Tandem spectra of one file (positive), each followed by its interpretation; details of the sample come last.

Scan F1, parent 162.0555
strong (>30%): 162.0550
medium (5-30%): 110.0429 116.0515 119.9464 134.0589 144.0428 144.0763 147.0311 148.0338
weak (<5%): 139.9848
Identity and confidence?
Likely formula C9H7NO2 ([M+H]+, ion C9H8NO2+). It comes off at 31 s.

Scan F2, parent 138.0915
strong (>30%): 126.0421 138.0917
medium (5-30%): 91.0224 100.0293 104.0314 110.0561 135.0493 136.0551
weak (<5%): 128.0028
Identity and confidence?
Tentative composition C8H12NO+. It comes off at 43 s.

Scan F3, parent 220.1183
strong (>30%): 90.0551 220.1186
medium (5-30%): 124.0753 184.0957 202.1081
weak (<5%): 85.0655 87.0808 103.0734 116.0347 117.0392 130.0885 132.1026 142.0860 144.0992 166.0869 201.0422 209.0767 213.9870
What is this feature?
[M+H]+ of C9H17NO5, probably pantothenic acid, CC(C)(CO)C(O)C(=O)NCCC(=O)O. Estimated probability 0.82. It comes off at 44 s.
Peaks: 85.0655 = C5H9O+; 90.0551 = C3H8NO2+; 124.0753 = C7H10NO+; 132.1026 = C6H14NO2+; 142.0860 = C7H12NO2+; 166.0869 = C9H12NO2+; 202.1081 = C9H16NO4+; 220.1186 = C9H18NO5+ (precursor)
Structure candidates for C9H17NO5 [M+H]+, most likely first: pantothenic acid, CC(C)(CO)C(O)C(=O)NCCC(=O)O, p=82%; not listed, p=18%

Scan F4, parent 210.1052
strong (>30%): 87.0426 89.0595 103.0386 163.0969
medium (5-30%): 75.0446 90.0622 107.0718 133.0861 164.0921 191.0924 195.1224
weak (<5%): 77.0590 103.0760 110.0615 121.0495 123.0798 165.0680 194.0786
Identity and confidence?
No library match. No formula scored well. It comes off at 47 s.

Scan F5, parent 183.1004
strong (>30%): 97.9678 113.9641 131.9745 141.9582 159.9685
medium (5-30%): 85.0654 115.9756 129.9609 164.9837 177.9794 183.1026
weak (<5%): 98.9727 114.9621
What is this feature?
Likely inorganic or metal-containing ion. Estimated probability 0.80. It comes off at 69 s.

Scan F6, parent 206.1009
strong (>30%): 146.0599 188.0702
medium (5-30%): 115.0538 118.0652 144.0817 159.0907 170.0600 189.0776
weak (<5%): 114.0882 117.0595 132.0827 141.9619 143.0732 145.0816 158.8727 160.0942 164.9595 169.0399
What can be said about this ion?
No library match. No formula scored well. By mass alone: 118.0652 C8H8N+, 115.0538 C9H7+. It comes off at 76 s.

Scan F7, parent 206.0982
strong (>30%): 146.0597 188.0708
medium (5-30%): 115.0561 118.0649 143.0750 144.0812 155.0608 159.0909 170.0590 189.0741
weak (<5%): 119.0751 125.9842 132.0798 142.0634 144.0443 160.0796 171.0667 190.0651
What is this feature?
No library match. No formula scored well. By mass alone: 144.0812 C10H10N+, 118.0649 C8H8N+. It comes off at 77 s.

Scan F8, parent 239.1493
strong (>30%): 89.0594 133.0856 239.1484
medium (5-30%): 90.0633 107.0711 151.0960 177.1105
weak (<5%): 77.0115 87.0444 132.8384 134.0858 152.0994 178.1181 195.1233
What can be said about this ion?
[M+H]+ of C10H22O6, probably pentaethylene glycol, OCCOCCOCCOCCOCCO. Likely class: Organooxygen compounds. Estimated probability 0.75. It comes off at 87 s.
Peaks: 89.0594 = C4H9O2+ from *CCOCCO; 107.0711 = C4H11O3+ from *OCCOCCO; 151.0960 = C6H15O4+ from *OCCOCCOCCO; 195.1233 = C8H19O5+; 239.1484 = C10H23O6+ (precursor)
Structure candidates for C10H22O6 [M+H]+, most likely first: pentaethylene glycol, OCCOCCOCCOCCOCCO, p=75%; not listed, p=25%

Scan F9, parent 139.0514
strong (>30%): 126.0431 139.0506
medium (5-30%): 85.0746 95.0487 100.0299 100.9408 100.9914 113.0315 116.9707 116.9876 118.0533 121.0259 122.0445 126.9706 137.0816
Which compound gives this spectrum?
The ion is C4H12O3P+. This scan alone may not settle the call. It comes off at 87 s.

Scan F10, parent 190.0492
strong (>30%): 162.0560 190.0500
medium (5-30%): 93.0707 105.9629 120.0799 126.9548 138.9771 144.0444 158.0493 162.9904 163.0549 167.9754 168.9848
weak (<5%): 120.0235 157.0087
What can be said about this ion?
[M+H]+ of C10H7NO3, probably Kynurenic acid, O=C(O)c1cc(=O)c2ccccc2[nH]1. Likely class: Quinolines and derivatives. This scan alone may not settle the call. Estimated probability 0.71. It comes off at 100 s.
Peaks: 144.0444 = C9H6NO+; 162.0560 = C9H8NO2+; 190.0500 = C10H8NO3+ (precursor)
Structure candidates for C10H7NO3 [M+H]+, most likely first: Kynurenic acid, O=C(O)c1cc(=O)c2ccccc2[nH]1, p=71%; not listed, p=29%

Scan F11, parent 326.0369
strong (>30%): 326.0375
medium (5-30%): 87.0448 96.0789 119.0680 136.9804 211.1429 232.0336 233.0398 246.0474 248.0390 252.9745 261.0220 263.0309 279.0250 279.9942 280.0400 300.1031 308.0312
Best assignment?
Tentative composition C11H12N5O3S2+. This scan alone may not settle the call. It comes off at 114 s.

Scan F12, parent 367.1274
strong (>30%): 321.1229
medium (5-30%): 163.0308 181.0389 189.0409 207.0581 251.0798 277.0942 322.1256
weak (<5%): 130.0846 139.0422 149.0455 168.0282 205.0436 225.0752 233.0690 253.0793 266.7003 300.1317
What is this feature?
Tentative composition C18H18F3N2O3+. This scan alone may not settle the call. It comes off at 122 s.

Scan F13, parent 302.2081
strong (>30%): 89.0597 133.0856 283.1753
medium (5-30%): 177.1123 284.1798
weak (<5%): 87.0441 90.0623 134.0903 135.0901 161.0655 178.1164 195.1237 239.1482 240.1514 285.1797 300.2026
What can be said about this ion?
Reads as magnesium adduct ion (MgC16H31O2Na+). Estimated probability 0.53. It comes off at 122 s.

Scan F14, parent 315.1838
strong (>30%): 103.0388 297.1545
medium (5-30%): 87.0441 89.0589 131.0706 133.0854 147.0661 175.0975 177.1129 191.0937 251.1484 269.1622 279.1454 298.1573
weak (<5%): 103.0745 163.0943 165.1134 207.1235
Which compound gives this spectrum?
Reads as magnesium adduct ion (MgC15H31O3S+). Estimated probability 0.50. It comes off at 124 s.

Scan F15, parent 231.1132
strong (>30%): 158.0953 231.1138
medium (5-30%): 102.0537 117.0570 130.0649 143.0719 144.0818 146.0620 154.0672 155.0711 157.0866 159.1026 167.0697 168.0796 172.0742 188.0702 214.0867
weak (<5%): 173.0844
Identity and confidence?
The ion is C13H15N2O2+. This scan alone may not settle the call. It comes off at 125 s.

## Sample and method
Organism or sample type: Homo sapiens
Acquired on: maXis impact HD
Study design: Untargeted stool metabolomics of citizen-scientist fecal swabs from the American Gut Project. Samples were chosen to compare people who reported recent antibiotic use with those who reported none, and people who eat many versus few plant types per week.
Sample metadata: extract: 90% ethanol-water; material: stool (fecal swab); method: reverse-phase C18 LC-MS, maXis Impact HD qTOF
Title: American Gut Phase 1 - Metabolomics
